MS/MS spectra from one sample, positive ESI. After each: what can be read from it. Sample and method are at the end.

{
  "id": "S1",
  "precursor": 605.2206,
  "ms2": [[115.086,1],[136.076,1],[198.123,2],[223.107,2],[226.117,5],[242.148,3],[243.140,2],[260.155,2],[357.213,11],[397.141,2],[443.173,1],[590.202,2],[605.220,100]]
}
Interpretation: Best ion formula, uncertain: C28H38NaO13+. A better scan would help confirm this. It comes off at 189 s.

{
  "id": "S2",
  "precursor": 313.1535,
  "ms2": [[105.033,32,"C7H5O+"],[106.038,6],[120.082,17],[149.058,100,"C9H9O2+ (loss of C9H12N2O)"],[201.007,4]]
}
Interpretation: Best ion formula, uncertain: C18H21N2O3+. It comes off at 195 s.

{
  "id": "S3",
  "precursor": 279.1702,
  "ms2": [[86.095,12,"C5H12N+ (loss of C10H11NO3)"],[91.054,3],[103.053,11,"C8H7+ (loss of C7H16N2O3)"],[120.080,100,"C8H10N+ (loss of C7H13NO3)"],[121.084,6]]
}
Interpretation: Tentatively H-Phe-Leu-OH, CC(C)CC(NC(=O)C(N)Cc1ccccc1)C(=O)O or a related isomer (C15H22N2O3, [M+H]+). Class: Carboxylic acids and derivatives. It comes off at 184 s.

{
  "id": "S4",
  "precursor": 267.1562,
  "ms2": [[105.069,2,"C8H9+ (loss of C5H15NaO4)"],[114.068,2],[249.146,20,"C13H22NaO3+ (loss of H2O)"],[250.148,3],[265.142,11],[267.156,100,"C13H24NaO4+ (precursor)"]]
}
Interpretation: Tentatively Brassylic acid, O=C(O)CCCCCCCCCCCC(=O)O or a related isomer (C13H24O4, [M+Na]+). It comes off at 204 s.
Structure candidates for C13H24O4 [M+Na]+, most likely first: Brassylic acid, O=C(O)CCCCCCCCCCCC(=O)O: 40%; 7-Megastigmene-3,5,6,9-tetraol, CC(O)C=CC1(O)C(C)(C)CC(O)CC1(C)O: 3%; other: 57%

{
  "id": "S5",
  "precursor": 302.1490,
  "ms2": [[81.070,4],[84.082,5,"C5H10N+"],[113.963,4],[114.054,9,"C5H8NO2+ (loss of C11H12N2O)"],[116.069,11,"C5H10NO2+ (loss of C11H10N2O)"],[117.059,3],[123.043,13,"C7H7O2+ (loss of C9H13N3O)"],[125.071,6,"C6H9N2O+ (loss of C10H11NO2)"],[130.065,15,"C9H8N+ (loss of C7H12N2O3)"],[132.079,35,"C9H10N+ (loss of C7H10N2O3)"],[139.038,5,"C7H7O3+ (loss of C9H13N3)"],[142.065,8,"C10H8N+ (loss of C6H12N2O3)"],[144.079,11,"C10H10N+ (loss of C6H10N2O3)"],[147.043,13,"C9H7O2+ (loss of C7H13N3O)"],[151.039,12,"C8H7O3+ (loss of C8H13N3)"],[159.091,100,"C10H11N2+ (loss of C6H9NO3)"],[160.074,3],[160.093,5],[163.040,5],[165.056,6],[170.060,12,"C11H8NO+ (loss of C5H12N2O2)"],[171.060,3],[175.037,3],[189.054,3],[192.995,3],[285.123,4,"C16H17N2O3+ (loss of NH3)"]]
}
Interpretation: [M+H]+ of C16H19N3O3; probably trp-pro, NC(Cc1c[nH]c2ccccc12)C(=O)N1CCCC1C(=O)O or a near isomer. Class: Carboxylic acids and derivatives. It comes off at 171 s.
Structure candidates for C16H19N3O3 [M+H]+, most likely first: trp-pro, NC(Cc1c[nH]c2ccccc12)C(=O)N1CCCC1C(=O)O: 82%; other: 18%

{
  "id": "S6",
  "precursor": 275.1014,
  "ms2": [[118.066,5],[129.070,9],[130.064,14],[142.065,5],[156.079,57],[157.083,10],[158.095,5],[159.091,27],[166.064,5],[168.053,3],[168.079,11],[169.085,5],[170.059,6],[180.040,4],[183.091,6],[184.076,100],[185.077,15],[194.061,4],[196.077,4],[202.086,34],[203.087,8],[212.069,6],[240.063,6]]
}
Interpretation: Ranked ion formulas (unconfirmed): C14H15N2O4+ (83% of fragment height). Top candidate: [M+H]+ of C14H14N2O4. Assuming C14H15N2O4+: fragment formulas: 240.063 C14H10NO3+, 212.069 C13H10NO2+, 202.086 C12H12NO2+, 184.076 C12H10NO+, 183.091 C12H11N2+, 170.059 C11H8NO+, 168.079 C12H10N+, 166.064 C12H8N+, 159.091 C10H11N2+, 158.095 C11H12N+, 156.079 C11H10N+, 142.065 C10H8N+, 130.064 C9H8N+, 129.070 C10H9+, 118.066 C8H8N+. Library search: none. It comes off at 165 s.

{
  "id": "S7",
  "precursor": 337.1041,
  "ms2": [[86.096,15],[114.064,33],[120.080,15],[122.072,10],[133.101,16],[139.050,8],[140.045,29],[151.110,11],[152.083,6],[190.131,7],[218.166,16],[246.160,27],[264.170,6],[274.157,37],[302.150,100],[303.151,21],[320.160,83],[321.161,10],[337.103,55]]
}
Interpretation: Small ions: 133.101 C10H13+, 86.096 C5H12N+. No formula scored well. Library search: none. It comes off at 190 s.

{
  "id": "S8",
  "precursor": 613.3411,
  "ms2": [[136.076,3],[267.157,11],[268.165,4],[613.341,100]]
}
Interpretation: [M+Na]+ of C26H54O14, probably HO-PEG13-OH, OCCOCCOCCOCCOCCOCCOCCOCCOCCOCCOCCOCCOCCO. Class: Organooxygen compounds. Another ion of the same compound would help confirm this. It comes off at 205 s.

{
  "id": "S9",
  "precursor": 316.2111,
  "ms2": [[86.095,7,"C5H12N+"],[96.048,6],[105.032,49,"C7H5O+"],[149.059,100,"C9H9O2+ (loss of C7H21NO3)"],[150.061,8],[184.132,5,"C10H18NO2+ (loss of C6H12O3)"],[252.195,39,"C15H26NO2+ (loss of CH2O2 + H2O)"],[253.195,15],[270.206,46,"C15H28NO3+ (loss of CH2O2)"],[271.209,11]]
}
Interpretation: Best ion formula, uncertain: C16H30NO5+. It comes off at 202 s.

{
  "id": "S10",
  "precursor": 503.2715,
  "ms2": [[84.043,9,"C4H6NO+"],[86.096,24,"C5H12N+"],[102.054,28,"C4H8NO2+"],[129.066,20,"C5H9N2O2+"],[132.101,30,"C6H14NO2+"],[136.056,5],[170.116,9,"C9H16NO2+"],[171.121,5],[173.129,11,"C8H17N2O2+"],[197.128,84,"C10H17N2O2+"],[198.134,13],[215.138,100,"C10H19N2O3+"],[216.141,23],[225.119,17],[243.133,95,"C11H19N2O4+"],[244.135,14],[261.142,6,"C11H21N2O5+"],[354.166,6]]
}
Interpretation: Tentatively CC(C)CC(N)C(=O)NC(CCC(=O)O)C(=O)NC(CCC(=O)O)C(=O)NC(CC(C)C)C(=O)O or a related isomer (C22H38N4O9, [M+H]+). Class: Polypeptides. It comes off at 197 s.
Structure candidates for C22H38N4O9 [M+H]+, most likely first: CC(C)CC(N)C(=O)NC(CCC(=O)O)C(=O)NC(CCC(=O)O)C(=O)NC(CC(C)C)C(=O)O: 15%; other: 85%

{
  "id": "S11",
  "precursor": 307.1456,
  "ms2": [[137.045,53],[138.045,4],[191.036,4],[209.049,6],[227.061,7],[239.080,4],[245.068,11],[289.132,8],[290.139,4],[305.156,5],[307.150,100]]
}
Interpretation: Precursor loses H2O to 289.132. Ranked ion formulas (unconfirmed): C19H19N2O2+ (84% of fragment height). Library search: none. It comes off at 215 s.

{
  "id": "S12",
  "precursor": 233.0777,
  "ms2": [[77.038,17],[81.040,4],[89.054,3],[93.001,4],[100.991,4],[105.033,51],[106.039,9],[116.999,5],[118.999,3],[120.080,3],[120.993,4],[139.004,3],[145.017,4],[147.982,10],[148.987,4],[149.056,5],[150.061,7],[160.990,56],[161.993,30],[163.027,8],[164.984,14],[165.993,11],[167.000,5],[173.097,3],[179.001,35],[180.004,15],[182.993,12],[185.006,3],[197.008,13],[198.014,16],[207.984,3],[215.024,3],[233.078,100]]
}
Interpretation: The ion is C11H14NaO4+. It comes off at 225 s.

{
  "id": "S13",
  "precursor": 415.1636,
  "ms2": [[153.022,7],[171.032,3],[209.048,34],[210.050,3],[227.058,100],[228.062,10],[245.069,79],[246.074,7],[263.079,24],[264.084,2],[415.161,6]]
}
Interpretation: Reads as calcium adduct ion (CaC18H31O8+). A better scan would help confirm this. It comes off at 214 s.

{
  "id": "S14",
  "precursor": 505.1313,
  "ms2": [[102.054,5],[136.076,4],[162.029,7],[181.048,5,"C9H9O4+"],[197.127,4],[215.136,4],[243.133,5,"C14H20NaO2+"],[365.085,5],[505.130,100,"C22H26NaO12+ (precursor)"]]
}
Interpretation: Tentatively 4-Hydroxy-2-methoxyphenol 1-O-(6-O-syringoyl)glucoside, COc1cc(O)ccc1OC1OC(COC(=O)c2cc(OC)c(O)c(OC)c2)C(O)C(O)C1O or a related isomer (C22H26O12, [M+Na]+). Class: Tannins. A better scan would help confirm this. It comes off at 199 s.
Structure candidates for C22H26O12 [M+Na]+, most likely first: COc1cc(OC2OC(COC(=O)c3cc(OC)c(O)c(OC)c3)C(O)C(O)C2O)ccc1O: 22%; 4-Hydroxy-2-methoxyphenol 1-O-(6-O-syringoyl)glucoside, COc1cc(O)ccc1OC1OC(COC(=O)c2cc(OC)c(O)c(OC)c2)C(O)C(O)C1O: 20%; other: 58%

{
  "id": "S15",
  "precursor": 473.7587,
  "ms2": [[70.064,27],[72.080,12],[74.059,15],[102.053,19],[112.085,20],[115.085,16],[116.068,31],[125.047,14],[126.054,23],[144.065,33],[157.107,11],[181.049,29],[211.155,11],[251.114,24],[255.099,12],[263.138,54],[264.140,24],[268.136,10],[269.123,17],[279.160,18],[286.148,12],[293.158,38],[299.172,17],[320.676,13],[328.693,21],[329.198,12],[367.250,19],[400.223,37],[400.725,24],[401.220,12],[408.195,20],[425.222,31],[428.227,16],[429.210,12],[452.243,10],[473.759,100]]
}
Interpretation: Small ions: 116.068 C5H10NO2+, 115.085 C5H11N2O+, 102.053 C4H8NO2+, 74.059 C3H8NO+, 72.080 C4H10N+, 70.064 C4H8N+. No formula scored well. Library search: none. It comes off at 186 s.

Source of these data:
Species: Homo sapiens
Instrument: maXis
Sample: material: vaginal swab; treatment: before probiotic supplement; method: C18 RP-UHPLC, positive, Bruker maXis Impact; clinical group: pregnant
Title: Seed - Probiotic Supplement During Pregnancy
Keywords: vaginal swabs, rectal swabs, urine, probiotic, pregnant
